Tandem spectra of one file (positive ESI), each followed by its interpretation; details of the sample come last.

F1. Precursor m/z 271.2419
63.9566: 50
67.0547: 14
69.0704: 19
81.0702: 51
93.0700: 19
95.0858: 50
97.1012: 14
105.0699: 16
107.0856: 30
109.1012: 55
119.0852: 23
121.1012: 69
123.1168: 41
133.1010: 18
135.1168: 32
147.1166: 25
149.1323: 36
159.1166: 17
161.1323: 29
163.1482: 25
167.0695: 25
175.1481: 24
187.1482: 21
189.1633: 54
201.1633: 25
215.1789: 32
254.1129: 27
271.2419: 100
Small ions: 163.1482 C12H19+, 161.1323 C12H17+, 159.1166 C12H15+, 149.1323 C11H17+, 147.1166 C11H15+, 135.1168 C10H15+, 133.1010 C10H13+, 123.1168 C9H15+, 119.0852 C9H11+, 109.1012 C8H13+, 107.0856 C8H11+, 105.0699 C8H9+, 97.1012 C7H13+, 95.0858 C7H11+, 93.0700 C7H9+, 81.0702 C6H9+, 69.0704 C5H9+, 67.0547 C5H7+. No formula scored well. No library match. Observed at 5.2 min.

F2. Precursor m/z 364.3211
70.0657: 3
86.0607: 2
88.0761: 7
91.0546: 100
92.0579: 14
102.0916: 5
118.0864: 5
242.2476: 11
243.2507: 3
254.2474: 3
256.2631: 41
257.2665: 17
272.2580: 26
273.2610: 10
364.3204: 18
Small ions: 118.0864 C5H12NO2+, 102.0916 C5H12NO+, 91.0546 C7H7+, 88.0761 C4H10NO+. Often a marker: 91.0546 (benzyl or tropylium); isomers are possible. No formula scored well. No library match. Observed at 5.1 min.

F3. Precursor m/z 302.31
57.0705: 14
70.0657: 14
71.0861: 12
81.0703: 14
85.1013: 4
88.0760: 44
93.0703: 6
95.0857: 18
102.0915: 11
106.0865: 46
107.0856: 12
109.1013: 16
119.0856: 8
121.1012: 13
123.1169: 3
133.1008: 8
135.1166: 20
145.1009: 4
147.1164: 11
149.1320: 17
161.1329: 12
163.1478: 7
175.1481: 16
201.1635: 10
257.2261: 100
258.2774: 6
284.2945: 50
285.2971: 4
Small ions: 102.0915 C5H12NO+, 95.0857 C7H11+, 93.0703 C7H9+, 88.0760 C4H10NO+, 81.0703 C6H9+, 71.0861 C5H11+, 70.0657 C4H8N+. No formula scored well. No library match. Observed at 5.0 min.

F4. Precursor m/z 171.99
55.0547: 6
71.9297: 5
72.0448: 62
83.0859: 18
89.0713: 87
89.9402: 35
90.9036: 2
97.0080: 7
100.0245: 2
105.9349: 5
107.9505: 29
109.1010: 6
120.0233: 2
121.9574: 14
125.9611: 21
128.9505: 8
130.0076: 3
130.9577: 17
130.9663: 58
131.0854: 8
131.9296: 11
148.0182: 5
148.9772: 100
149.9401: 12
Likely inorganic or metal-containing ion. Estimated probability 0.80. Observed at 5.2 min.

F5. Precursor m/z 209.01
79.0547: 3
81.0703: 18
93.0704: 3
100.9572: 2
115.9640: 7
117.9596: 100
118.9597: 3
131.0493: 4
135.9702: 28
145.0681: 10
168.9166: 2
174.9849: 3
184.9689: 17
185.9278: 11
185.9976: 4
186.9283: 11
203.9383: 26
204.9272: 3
Likely inorganic or metal-containing ion. Estimated probability 0.80. Observed at 5.2 min.

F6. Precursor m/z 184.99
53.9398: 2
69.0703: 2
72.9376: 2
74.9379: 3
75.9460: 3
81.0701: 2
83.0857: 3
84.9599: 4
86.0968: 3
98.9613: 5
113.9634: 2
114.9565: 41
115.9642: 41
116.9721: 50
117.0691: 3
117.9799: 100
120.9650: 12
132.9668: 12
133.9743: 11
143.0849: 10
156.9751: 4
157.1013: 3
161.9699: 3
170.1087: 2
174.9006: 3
Likely inorganic or metal-containing ion. Estimated probability 0.80. Observed at 5.3 min.

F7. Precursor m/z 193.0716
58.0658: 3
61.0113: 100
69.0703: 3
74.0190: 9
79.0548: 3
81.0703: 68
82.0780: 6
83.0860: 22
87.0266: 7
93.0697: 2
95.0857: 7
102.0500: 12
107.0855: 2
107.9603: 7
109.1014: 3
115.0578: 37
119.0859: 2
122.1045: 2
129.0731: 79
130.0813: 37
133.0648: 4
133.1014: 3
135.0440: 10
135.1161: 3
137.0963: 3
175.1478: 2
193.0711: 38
No formula scored well. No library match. Observed at 5.2 min.

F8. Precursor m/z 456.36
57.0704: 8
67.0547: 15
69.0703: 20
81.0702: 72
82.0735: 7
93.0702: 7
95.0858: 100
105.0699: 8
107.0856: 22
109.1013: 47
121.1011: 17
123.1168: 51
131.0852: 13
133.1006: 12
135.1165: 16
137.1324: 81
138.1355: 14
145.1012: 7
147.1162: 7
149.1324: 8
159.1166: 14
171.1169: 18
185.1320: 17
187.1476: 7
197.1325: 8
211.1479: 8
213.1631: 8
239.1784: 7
Small ions: 171.1169 C13H15+, 159.1166 C12H15+, 149.1324 C11H17+, 145.1012 C11H13+, 137.1324 C10H17+, 135.1165 C10H15+, 131.0852 C10H11+, 123.1168 C9H15+, 109.1013 C8H13+, 107.0856 C8H11+, 105.0699 C8H9+, 95.0858 C7H11+, 93.0702 C7H9+, 81.0702 C6H9+, 69.0703 C5H9+, 67.0547 C5H7+, 57.0704 C4H9+. No formula scored well. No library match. Observed at 5.2 min.

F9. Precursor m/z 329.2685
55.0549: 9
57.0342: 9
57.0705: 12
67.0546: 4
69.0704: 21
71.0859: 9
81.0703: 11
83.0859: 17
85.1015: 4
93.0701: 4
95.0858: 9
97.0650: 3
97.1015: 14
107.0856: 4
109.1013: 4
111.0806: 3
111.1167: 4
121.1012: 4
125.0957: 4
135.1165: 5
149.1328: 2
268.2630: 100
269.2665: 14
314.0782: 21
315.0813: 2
Small ions: 97.1015 C7H13+, 95.0858 C7H11+, 83.0859 C6H11+, 81.0703 C6H9+, 71.0859 C5H11+, 69.0704 C5H9+. No formula scored well. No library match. Observed at 5.1 min.

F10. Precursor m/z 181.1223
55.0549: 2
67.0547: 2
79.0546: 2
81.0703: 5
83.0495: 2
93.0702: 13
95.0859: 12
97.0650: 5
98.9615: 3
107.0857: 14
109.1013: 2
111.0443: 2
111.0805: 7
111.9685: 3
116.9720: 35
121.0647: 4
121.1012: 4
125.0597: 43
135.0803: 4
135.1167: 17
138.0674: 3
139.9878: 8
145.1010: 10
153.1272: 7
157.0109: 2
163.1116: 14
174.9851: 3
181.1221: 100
Small ions: 163.1116 C11H15O+, 153.1272 C10H17O+, 135.1167 C10H15+, 135.0803 C9H11O+, 125.0597 C7H9O2+, 121.0647 C8H9O+, 111.0805 C7H11O+, 111.0443 C6H7O2+, 109.1013 C8H13+, 107.0857 C8H11+, 97.0650 C6H9O+, 95.0859 C7H11+, 93.0702 C7H9+, 83.0495 C5H7O+, 81.0703 C6H9+, 79.0546 C6H7+, 67.0547 C5H7+. No formula scored well. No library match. Observed at 5.1 min.

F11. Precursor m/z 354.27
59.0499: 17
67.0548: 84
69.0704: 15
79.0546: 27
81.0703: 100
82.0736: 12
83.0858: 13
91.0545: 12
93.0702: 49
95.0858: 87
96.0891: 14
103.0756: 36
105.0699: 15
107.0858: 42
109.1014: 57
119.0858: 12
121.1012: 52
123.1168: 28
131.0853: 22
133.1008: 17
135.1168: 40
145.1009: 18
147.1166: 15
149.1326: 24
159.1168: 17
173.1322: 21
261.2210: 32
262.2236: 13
Small ions: 149.1326 C11H17+, 147.1166 C11H15+, 145.1009 C11H13+, 135.1168 C10H15+, 133.1008 C10H13+, 131.0853 C10H11+, 123.1168 C9H15+, 119.0858 C9H11+, 109.1014 C8H13+, 107.0858 C8H11+, 105.0699 C8H9+, 103.0756 C5H11O2+, 95.0858 C7H11+, 93.0702 C7H9+, 91.0545 C7H7+, 83.0858 C6H11+, 81.0703 C6H9+, 79.0546 C6H7+, 69.0704 C5H9+, 67.0548 C5H7+. No formula scored well. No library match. Observed at 5.1 min.

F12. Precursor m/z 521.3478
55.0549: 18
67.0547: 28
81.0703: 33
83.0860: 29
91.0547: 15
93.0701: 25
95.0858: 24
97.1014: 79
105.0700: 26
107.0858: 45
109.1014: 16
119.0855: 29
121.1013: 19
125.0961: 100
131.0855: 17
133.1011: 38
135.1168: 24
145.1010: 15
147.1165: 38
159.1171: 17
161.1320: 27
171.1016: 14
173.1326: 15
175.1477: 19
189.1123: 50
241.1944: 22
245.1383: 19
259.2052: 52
Small ions: 173.1326 C13H17+, 171.1016 C9H15O3+, 161.1320 C12H17+, 159.1171 C12H15+, 147.1165 C11H15+, 145.1010 C11H13+, 135.1168 C10H15+, 133.1011 C10H13+, 131.0855 C10H11+, 125.0961 C8H13O+, 119.0855 C9H11+, 109.1014 C8H13+, 107.0858 C8H11+, 105.0700 C8H9+, 97.1014 C7H13+, 95.0858 C7H11+, 93.0701 C7H9+, 91.0547 C7H7+, 83.0860 C6H11+, 81.0703 C6H9+, 67.0547 C5H7+. Often a marker: 91.0547 (benzyl or tropylium); isomers are possible. No formula scored well. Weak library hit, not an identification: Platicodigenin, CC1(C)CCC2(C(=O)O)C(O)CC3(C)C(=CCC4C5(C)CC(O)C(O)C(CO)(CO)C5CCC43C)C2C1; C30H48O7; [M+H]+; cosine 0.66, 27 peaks. Observed at 5.0 min.

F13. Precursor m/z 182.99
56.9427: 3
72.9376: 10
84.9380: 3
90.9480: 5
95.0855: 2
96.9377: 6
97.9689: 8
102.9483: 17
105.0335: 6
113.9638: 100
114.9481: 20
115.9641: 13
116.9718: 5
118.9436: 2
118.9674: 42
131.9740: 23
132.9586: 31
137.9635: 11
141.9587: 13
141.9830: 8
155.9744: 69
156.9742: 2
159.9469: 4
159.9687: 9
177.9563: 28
Likely inorganic or metal-containing ion. Estimated probability 0.80. Observed at 5.2 min.

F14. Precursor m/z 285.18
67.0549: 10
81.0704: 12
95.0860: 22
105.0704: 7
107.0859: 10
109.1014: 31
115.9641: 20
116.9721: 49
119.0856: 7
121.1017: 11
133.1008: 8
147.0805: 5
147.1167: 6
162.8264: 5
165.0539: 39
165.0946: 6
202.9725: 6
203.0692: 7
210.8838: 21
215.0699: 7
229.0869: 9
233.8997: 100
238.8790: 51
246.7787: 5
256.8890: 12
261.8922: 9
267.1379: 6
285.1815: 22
Small ions: 147.1167 C11H15+, 133.1008 C10H13+, 119.0856 C9H11+, 109.1014 C8H13+, 107.0859 C8H11+, 105.0704 C8H9+, 95.0860 C7H11+, 81.0704 C6H9+, 67.0549 C5H7+. No formula scored well. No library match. Observed at 5.2 min.

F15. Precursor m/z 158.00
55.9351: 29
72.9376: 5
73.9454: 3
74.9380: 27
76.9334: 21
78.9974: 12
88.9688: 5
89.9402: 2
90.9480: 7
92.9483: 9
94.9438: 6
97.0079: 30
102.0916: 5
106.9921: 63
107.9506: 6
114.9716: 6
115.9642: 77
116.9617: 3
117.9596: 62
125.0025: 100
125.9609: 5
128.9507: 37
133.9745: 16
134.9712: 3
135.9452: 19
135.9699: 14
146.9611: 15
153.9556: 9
Likely inorganic or metal-containing ion. This scan alone may not settle the call. Estimated probability 0.78. Observed at 5.1 min.

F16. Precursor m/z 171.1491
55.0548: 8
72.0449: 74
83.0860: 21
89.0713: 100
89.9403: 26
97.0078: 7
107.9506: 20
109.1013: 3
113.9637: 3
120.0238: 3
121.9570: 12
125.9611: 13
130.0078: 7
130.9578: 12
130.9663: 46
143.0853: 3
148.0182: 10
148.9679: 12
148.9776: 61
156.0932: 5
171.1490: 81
Small ions: 89.0713 C3H9N2O+, 83.0860 C6H11+, 72.0449 C3H6NO+, 55.0548 C4H7+. No formula scored well. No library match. Observed at 5.3 min.

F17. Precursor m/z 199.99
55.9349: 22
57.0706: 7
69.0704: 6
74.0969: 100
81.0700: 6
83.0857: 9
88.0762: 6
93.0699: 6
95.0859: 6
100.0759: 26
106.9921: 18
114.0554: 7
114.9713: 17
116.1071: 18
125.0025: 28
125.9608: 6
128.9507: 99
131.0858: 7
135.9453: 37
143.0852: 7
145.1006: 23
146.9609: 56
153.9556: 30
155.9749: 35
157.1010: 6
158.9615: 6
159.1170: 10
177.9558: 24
Likely iron adduct ion: FeC4H13O3Cl+. Estimated probability 0.94. Observed at 5.1 min.

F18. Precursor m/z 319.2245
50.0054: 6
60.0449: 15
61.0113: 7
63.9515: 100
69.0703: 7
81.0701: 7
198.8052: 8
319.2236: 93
Small ions: 81.0701 C6H9+, 69.0703 C5H9+, 60.0449 C2H6NO+. No formula scored well. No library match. Observed at 5.3 min.

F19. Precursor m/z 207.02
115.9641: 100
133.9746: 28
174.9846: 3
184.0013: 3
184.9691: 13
Likely inorganic or metal-containing ion. Estimated probability 0.80. Observed at 5.1 min.

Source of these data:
Source: Euphorbiaceae
MS platform: Q-Exactive Plus
Preparation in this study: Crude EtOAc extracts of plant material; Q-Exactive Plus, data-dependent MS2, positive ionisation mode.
Sample metadata: method: Q-Exactive Plus, ddMS2, positive mode; setting: New Caledonia; extract: ethyl acetate; material: plant crude extract
Project: New Caledonian Euphorbiaceae part1
Keywords: euphorbiaceae, new-caledonia
